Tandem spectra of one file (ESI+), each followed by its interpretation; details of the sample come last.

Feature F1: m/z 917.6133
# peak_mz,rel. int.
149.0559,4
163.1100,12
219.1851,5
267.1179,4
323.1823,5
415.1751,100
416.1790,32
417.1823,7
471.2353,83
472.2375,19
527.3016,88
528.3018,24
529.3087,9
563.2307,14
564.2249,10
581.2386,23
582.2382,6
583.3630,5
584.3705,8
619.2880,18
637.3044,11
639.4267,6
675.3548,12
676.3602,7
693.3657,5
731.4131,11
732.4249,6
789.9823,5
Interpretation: Tentatively CC(C)(C)c1cc(CCC(=O)OCC(CO)(COC(=O)CCc2cc(C(C)(C)C)c(O)c(C(C)(C)C)c2)COC(=O)CCc2cc(C(C)(C)C)c(O)c(C(C)(C)C)c2)cc(C(C)(C)C)c1O (C56H84O10, [M+H]+). A better scan would help confirm this. Estimated probability 0.68. Observed at 8.6 min.
Candidates for C56H84O10 [M+H]+, with the chance of each: CC(C)(C)c1cc(CCC(=O)OCC(CO)(COC(=O)CCc2cc(C(C)(C)C)c(O)c(C(C)(C)C)c2)COC(=O)CCc2cc(C(C)(C)C)c(O)c(C(C)(C)C)c2)cc(C(C)(C)C)c1O, p=0.68; none of these, p=0.32
Assigned peaks: m/z 731.4131 C44H59O9+; m/z 675.3548 C40H51O9+; m/z 639.4267 C39H59O7+; m/z 619.2880 C36H43O9+; m/z 583.3630 C35H51O7+; m/z 581.2386 C32H37O10+; m/z 527.3016 C31H43O7+; m/z 415.1751 C23H27O7+

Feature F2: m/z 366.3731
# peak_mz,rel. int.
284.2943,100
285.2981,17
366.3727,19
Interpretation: [M+H]+ of C24H47NO; probably N-cyclohexyloctadecanamide, CCCCCCCCCCCCCCCCCC(=O)NC1CCCCC1 or a near isomer. Class: Fatty Acyls. Estimated probability 0.78. Observed at 8.5 min.
Candidates for C24H47NO [M+H]+, with the chance of each: N-cyclohexyloctadecanamide, CCCCCCCCCCCCCCCCCC(=O)NC1CCCCC1, p=0.78; none of these, p=0.22
Assigned peaks: m/z 366.3727 C24H48NO+ (precursor); m/z 284.2943 C18H38NO+

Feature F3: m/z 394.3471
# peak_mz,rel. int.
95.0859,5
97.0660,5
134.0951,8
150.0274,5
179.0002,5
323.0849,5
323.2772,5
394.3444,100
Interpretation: Ion formula probably C28H44N+. Observed at 8.7 min.

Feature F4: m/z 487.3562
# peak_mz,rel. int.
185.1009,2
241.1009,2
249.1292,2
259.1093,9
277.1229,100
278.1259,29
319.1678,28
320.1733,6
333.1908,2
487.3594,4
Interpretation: Candidate ion formulas, none certain: C34H47O2+, score 0.13. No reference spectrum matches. Observed at 8.6 min.

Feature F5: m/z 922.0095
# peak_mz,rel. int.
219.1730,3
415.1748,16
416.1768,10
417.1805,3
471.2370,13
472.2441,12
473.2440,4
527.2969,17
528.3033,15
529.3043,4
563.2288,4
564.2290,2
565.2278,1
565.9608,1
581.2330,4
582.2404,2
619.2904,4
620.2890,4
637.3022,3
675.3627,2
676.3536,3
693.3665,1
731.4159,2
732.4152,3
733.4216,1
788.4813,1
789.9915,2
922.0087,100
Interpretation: Likely siloxane background ion. A better scan would help confirm this. Estimated probability 0.93. Observed at 8.6 min.

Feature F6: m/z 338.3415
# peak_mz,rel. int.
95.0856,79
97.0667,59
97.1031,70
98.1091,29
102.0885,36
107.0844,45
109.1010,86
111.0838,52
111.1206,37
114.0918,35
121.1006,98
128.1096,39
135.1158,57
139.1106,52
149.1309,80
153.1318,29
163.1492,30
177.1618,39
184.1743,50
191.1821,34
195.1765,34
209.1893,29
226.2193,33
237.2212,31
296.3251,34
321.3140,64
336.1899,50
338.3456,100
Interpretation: Mass differences fit NH3 to 321.3140. Low-mass fragments fit 121.1006 C9H13+, 114.0918 C6H12NO+, 109.1010 C8H13+, 95.0856 C7H11+. No formula scored well. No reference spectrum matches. Observed at 8.8 min.

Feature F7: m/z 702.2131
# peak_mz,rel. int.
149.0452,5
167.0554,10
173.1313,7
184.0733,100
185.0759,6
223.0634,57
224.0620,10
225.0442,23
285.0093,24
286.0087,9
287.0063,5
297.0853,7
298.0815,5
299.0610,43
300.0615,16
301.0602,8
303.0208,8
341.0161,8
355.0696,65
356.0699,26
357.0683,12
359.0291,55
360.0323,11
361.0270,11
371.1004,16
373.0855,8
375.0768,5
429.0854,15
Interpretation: Likely siloxane background ion. Estimated probability 0.95. Observed at 8.5 min.

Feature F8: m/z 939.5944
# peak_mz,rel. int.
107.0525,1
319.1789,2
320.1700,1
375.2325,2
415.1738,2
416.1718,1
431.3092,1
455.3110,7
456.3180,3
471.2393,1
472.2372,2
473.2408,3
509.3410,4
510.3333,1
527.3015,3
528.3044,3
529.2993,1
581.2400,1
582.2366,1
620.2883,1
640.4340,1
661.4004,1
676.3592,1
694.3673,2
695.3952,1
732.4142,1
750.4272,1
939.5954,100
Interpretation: Ion formula probably C56H84NaO10+. This ion alone may not settle the call. Observed at 8.6 min.

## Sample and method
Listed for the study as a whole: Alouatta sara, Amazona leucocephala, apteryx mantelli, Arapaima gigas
Mass spectrometer: maXis
Method: positive ESI, C18, maXis qTOF
Order: squamata
Extract: methanol (100%)
Material: gall bladder
Data set: BileAcid - AnimalExtracts 88 positive
